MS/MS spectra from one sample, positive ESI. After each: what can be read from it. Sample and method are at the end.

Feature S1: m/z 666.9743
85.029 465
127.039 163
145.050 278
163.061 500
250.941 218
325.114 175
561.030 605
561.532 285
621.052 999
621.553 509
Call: Small ions: 163.061 C6H11O5+, 127.039 C6H7O3+, 85.029 C4H5O2+. Often a marker: 163.061 (hexose oxonium); isomers are possible. Elutes at 36 s.

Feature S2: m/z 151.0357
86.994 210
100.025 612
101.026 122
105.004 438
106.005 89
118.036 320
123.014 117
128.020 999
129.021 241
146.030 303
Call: Likely magnesium adduct ion: MgC5H7N2O2+. Elutes at 36 s.

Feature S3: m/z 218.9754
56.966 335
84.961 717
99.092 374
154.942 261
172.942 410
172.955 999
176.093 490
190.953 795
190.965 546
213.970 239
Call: Likely inorganic or metal-containing ion. Elutes at 36 s.

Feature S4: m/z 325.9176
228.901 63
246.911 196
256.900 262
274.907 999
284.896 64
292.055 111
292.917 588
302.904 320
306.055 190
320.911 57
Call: Likely inorganic or metal-containing ion. Elutes at 37 s.

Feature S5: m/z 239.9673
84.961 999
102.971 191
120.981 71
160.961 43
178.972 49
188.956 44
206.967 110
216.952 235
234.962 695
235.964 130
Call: Likely inorganic or metal-containing ion. Elutes at 37 s.

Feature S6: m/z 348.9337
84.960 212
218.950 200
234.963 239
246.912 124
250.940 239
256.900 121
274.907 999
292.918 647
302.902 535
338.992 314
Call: Likely inorganic or metal-containing ion. Elutes at 37 s.

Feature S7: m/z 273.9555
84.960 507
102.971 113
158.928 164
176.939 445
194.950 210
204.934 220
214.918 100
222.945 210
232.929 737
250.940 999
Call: Likely inorganic or metal-containing ion. Elutes at 37 s.

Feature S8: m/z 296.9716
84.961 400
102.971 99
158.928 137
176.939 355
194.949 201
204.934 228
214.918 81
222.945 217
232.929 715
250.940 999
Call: Likely inorganic or metal-containing ion. Elutes at 37 s.

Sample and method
Species: Cyrtopodium glutiniferum
Instrument: Q Exactive Plus
Preparation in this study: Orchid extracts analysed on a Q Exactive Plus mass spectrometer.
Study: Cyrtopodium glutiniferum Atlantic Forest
